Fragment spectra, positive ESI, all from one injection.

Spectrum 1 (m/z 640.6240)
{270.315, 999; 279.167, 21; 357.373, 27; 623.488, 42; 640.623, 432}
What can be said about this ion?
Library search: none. Formula candidates: C40H82NO4+ (64% of fragment height). RT 205 s.

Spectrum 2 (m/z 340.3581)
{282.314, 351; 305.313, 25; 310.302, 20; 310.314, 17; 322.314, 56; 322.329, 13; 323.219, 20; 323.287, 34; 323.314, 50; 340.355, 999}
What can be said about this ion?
Best ion formula, uncertain: C22H46NO+. This scan alone may not settle the call. RT 207 s.
Fragment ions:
- m/z 282.314 C19H40N+ loss of C3H6O
- m/z 340.355 precursor

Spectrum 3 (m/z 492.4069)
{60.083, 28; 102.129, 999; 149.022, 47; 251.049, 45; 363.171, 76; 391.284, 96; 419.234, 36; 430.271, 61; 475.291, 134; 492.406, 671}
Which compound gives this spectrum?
Best ion formula, uncertain: C30H54NO4+. This scan alone may not settle the call. RT 211 s.
Fragment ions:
- m/z 391.284 C24H39O4+
- m/z 492.406 precursor

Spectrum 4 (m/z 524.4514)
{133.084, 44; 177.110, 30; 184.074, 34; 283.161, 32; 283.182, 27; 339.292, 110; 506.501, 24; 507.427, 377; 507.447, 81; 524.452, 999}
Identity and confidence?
Tentatively CCCCCCCCCCCCCCCCOCCOCCOCCOCCOCCOCCO or a related isomer (C28H58O7, [M+NH4]+). RT 211 s.
Ranked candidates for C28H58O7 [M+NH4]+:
- CCCCCCCCCCCCCCCCOCCOCCOCCOCCOCCOCCO, p=40%
- not listed, p=60%
Fragment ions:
- m/z 507.427 C28H59O7+ loss of NH3
- m/z 524.452 precursor

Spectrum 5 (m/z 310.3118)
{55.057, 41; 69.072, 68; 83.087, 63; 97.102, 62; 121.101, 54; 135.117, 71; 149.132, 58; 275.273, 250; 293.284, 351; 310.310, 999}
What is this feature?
Best ion formula, uncertain: C20H40NO+. RT 214 s.
Fragment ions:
- m/z 97.102 C7H13+
- m/z 121.101 C9H13+
- m/z 135.117 C10H15+
- m/z 149.132 C11H17+
- m/z 275.273 C20H35+ loss of H2O + NH3
- m/z 293.284 C20H37O+ loss of NH3
- m/z 310.310 precursor

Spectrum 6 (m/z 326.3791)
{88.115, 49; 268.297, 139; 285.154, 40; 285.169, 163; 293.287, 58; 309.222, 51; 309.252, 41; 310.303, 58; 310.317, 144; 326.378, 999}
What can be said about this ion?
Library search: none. No formula scored well. RT 214 s.

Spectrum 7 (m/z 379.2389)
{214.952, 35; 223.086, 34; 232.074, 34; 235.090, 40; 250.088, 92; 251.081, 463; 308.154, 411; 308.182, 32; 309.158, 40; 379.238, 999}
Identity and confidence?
Best ion formula, uncertain: C24H31N2O2+. This scan alone may not settle the call. RT 214 s.

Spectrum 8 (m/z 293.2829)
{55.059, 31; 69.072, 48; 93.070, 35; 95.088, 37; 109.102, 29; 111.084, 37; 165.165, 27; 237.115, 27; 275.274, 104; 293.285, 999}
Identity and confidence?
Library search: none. No formula scored well. Losses from the precursor: H2O to 275.274. Small ions: 165.165 C12H21+, 93.070 C7H9+. RT 216 s.

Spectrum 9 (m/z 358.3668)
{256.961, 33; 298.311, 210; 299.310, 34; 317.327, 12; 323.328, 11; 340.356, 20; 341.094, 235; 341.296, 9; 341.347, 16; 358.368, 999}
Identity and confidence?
Composition C22H48NO2+; not identified further. This scan alone may not settle the call. RT 217 s.

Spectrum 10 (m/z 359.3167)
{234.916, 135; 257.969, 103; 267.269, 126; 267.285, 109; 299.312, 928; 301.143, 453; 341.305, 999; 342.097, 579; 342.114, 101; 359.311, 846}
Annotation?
A weak lead: MG 18:0, C21H42O4, [M+H]+. RT 221 s.

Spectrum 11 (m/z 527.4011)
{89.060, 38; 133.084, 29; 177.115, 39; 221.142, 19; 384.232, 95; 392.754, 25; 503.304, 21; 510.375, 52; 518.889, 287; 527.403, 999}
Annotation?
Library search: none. No formula scored well. Losses from the precursor: NH3 to 510.375. Small ions: 89.060 C4H9O2+. RT 221 s.

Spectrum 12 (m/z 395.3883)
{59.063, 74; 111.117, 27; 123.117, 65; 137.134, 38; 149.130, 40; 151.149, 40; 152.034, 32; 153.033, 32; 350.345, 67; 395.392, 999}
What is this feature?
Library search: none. No formula scored well. Small ions: 123.117 C9H15+, 111.117 C8H15+. RT 224 s.

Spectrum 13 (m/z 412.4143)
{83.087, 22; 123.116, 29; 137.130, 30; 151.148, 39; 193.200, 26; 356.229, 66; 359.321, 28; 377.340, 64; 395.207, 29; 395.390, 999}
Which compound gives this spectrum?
Best ion formula, uncertain: C26H54NO2+. This ion alone may not settle the call. RT 224 s.
Fragment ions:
- m/z 395.390 C26H51O2+ loss of NH3

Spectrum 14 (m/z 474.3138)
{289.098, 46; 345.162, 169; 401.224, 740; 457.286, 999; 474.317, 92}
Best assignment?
Best ion formula, uncertain: C28H45NO3P+. This ion alone may not settle the call. RT 224 s.
Fragment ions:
- m/z 289.098 C16H18O3P+
- m/z 345.162 C20H26O3P+
- m/z 401.224 C24H34O3P+ loss of C4H11N
- m/z 457.286 C28H42O3P+ loss of NH3
- m/z 474.317 precursor

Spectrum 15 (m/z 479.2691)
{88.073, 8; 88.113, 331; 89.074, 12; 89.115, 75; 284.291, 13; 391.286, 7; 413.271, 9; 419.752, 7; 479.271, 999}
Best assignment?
Best ion formula, uncertain: C28H41NaO3P+. This ion alone may not settle the call. RT 224 s.

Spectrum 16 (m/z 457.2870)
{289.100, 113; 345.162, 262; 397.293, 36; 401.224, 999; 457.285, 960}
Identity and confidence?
C28H42O3P+; most likely C28H41O3P as [M+H]+. No structure assigned. RT 227 s.
Ranked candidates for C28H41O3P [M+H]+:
- CC(C)(C)c1cc(C(C)(C)C)c2op(O)oc3c(C(C)(C)C)cc(C(C)(C)C)cc3c2c1, p=27%
- not listed, p=73%
Fragment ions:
- m/z 289.100 C16H18O3P+
- m/z 345.162 C20H26O3P+
- m/z 401.224 C24H34O3P+ loss of C4H8
- m/z 457.285 precursor

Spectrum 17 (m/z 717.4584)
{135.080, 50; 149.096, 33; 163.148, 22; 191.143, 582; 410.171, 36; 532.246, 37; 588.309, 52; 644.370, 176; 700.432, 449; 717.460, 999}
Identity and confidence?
Tentatively Antioxidant TH-1790, Cc1cc(C(C)(C)C)c(O)c(C)c1Cn1c(=O)n(Cc2c(C)cc(C(C)(C)C)c(O)c2C)c(=O)n(Cc2c(C)cc(C(C)(C)C)c(O)c2C)c1=O (C42H57N3O6, [M+NH4]+). Likely class: Benzene and substituted derivatives. RT 229 s.
Ranked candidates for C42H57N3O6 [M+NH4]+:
- Antioxidant TH-1790, Cc1cc(C(C)(C)C)c(O)c(C)c1Cn1c(=O)n(Cc2c(C)cc(C(C)(C)C)c(O)c2C)c(=O)n(Cc2c(C)cc(C(C)(C)C)c(O)c2C)c1=O, p=65%
- not listed, p=35%
Fragment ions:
- m/z 135.080 C9H11O+
- m/z 149.096 C10H13O+
- m/z 191.143 C13H19O+
- m/z 410.171 C22H24N3O5+
- m/z 532.246 C30H34N3O6+
- m/z 588.309 C34H42N3O6+
- m/z 644.370 C38H50N3O6+ loss of C4H11N
- m/z 700.432 C42H58N3O6+ loss of NH3
- m/z 717.460 precursor

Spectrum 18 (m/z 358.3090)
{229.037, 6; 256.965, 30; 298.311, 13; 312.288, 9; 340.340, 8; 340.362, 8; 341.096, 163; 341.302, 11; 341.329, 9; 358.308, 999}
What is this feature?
Best ion formula, uncertain: C22H41NNaO+. This ion alone may not settle the call. RT 232 s.

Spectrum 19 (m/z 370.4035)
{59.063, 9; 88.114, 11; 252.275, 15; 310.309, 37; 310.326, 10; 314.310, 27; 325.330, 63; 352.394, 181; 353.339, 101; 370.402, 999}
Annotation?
C24H52NO+; most likely C24H51NO as [M+H]+. No structure assigned. RT 235 s.

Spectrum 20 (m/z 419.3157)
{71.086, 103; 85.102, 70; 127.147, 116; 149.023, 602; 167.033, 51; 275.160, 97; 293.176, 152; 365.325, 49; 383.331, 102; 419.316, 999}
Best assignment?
Tentatively Diisononyl phthalate, CC(C)CCCCCCOC(=O)c1ccccc1C(=O)OCCCCCCC(C)C or a related isomer (C26H42O4, [M+H]+). Likely class: Benzene and substituted derivatives. This scan alone may not settle the call. RT 240 s.
Ranked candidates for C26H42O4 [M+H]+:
- Diisononyl phthalate, CC(C)CCCCCCOC(=O)c1ccccc1C(=O)OCCCCCCC(C)C, p=36%
- Bis(3,5,5-trimethylhexyl) phthalate, CC(CCOC(=O)c1ccccc1C(=O)OCCC(C)CC(C)(C)C)CC(C)(C)C, p=8%
- Dinonyl phthalate, CCCCCCCCCOC(=O)c1ccccc1C(=O)OCCCCCCCCC, p=4%
- not listed, p=52%
Fragment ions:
- m/z 71.086 C5H11+
- m/z 85.102 C6H13+
- m/z 149.023 C8H5O3+
- m/z 167.033 C8H7O4+
- m/z 293.176 C17H25O4+
- m/z 419.316 precursor

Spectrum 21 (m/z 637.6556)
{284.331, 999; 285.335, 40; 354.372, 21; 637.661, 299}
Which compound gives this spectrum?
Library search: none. Formula candidates: C41H85N2O2+ (81% of fragment height). RT 249 s.

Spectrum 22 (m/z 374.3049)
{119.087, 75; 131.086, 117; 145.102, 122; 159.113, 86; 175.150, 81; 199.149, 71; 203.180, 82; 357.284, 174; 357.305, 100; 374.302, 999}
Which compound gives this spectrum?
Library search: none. No formula scored well. Small ions: 145.102 C11H13+, 131.086 C10H11+. RT 256 s.

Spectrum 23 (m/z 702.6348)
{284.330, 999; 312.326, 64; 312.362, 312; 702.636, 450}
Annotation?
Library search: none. Formula candidates: C45H84NO4+ (95% of fragment height). RT 259 s.

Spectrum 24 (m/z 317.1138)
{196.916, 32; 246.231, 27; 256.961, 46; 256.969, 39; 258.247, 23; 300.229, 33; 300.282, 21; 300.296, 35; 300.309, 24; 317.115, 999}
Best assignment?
Best ion formula, uncertain: C16H22KO4+. This ion alone may not settle the call. RT 261 s.

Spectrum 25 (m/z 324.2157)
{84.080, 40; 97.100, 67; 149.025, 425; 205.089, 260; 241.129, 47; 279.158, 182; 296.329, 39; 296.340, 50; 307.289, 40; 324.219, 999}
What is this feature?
Best ion formula, uncertain: C18H30NO4+. This scan alone may not settle the call. RT 262 s.

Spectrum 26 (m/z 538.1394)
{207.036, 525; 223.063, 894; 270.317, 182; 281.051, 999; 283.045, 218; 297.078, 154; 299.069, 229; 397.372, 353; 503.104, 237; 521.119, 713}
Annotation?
Likely siloxane background ion. RT 263 s.

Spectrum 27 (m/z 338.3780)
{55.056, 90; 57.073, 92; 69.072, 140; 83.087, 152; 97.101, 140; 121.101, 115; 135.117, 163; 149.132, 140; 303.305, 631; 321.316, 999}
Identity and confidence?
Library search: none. No formula scored well. Small ions: 135.117 C10H15+, 121.101 C9H13+, 97.101 C7H13+. RT 265 s.

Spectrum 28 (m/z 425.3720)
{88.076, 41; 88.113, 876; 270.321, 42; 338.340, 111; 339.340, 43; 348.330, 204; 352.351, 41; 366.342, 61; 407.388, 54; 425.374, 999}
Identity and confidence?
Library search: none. Formula candidates: C25H49N2O3+ (45% of fragment height). If right, neutral C25H48N2O3, [M+H]+. Under C25H49N2O3+: main product ions: 338.340 C22H44NO+, 88.113 C5H14N+, 88.076 C4H10NO+. RT 266 s.

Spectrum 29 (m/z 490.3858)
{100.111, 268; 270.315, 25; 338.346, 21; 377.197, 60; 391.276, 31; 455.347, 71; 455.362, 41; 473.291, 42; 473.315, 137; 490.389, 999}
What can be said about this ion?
Best ion formula, uncertain: C30H52NO4+. This scan alone may not settle the call. RT 266 s.

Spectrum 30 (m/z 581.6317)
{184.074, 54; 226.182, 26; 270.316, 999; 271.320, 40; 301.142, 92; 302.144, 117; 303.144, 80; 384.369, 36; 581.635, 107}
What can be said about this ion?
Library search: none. Formula candidates: C38H81N2O+ (44% of fragment height). RT 267 s.

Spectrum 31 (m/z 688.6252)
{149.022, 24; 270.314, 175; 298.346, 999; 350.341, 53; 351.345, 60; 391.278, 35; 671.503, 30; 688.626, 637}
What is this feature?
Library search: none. Formula candidates: C44H82NO4+ (69% of fragment height). Under C44H82NO4+: peaks explained: 350.341 C23H44NO+, 298.346 C20H44N+, 270.314 C18H40N+. RT 269 s.

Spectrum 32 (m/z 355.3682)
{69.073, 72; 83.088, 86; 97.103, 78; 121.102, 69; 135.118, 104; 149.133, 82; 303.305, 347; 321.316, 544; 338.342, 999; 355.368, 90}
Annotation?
Best ion formula, uncertain: C22H47N2O+. RT 271 s.
Fragment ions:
- m/z 121.102 C9H13+
- m/z 135.118 C10H15+
- m/z 149.133 C11H17+
- m/z 338.342 C22H44NO+ loss of NH3
- m/z 355.368 precursor

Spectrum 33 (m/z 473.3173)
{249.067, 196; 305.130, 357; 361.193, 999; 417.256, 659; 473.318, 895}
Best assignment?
Best ion formula, uncertain: C29H46O3P+. Likely class: Benzene and substituted derivatives. RT 273 s.
Ranked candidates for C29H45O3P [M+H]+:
- CC(C)(C)c1ccc(OP(C)(=O)Oc2ccc(C(C)(C)C)cc2C(C)(C)C)c(C(C)(C)C)c1, p=30%
- bis(2,4-ditert-butylphenyl) methyl phosphite, COP(Oc1ccc(C(C)(C)C)cc1C(C)(C)C)Oc1ccc(C(C)(C)C)cc1C(C)(C)C, p=11%
- Cc1cc(C(C)(C)C)c(OP(O)Oc2ccc(C(C)(C)C)cc2C(C)(C)C)c(C(C)(C)C)c1, p=4%
- Cc1cc(C(C)(C)C)cc(C(C)(C)C)c1OP(O)Oc1ccc(C(C)(C)C)cc1C(C)(C)C, p=3%
- not listed, p=52%
Fragment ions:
- m/z 249.067 C13H14O3P+
- m/z 305.130 C17H22O3P+
- m/z 361.193 C21H30O3P+
- m/z 417.256 C25H38O3P+ loss of C4H8
- m/z 473.318 precursor

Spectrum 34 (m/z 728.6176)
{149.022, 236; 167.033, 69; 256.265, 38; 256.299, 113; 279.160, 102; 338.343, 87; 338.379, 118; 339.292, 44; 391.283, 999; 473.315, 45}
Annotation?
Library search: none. Formula candidates: C46H82NO5+ (83% of fragment height). RT 275 s.

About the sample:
Organism or sample type: Mus musculus
Treatment: high-fat diet
Strain: C57BL/6
Time: 24 weeks of age
Material: dorsal root ganglia
Data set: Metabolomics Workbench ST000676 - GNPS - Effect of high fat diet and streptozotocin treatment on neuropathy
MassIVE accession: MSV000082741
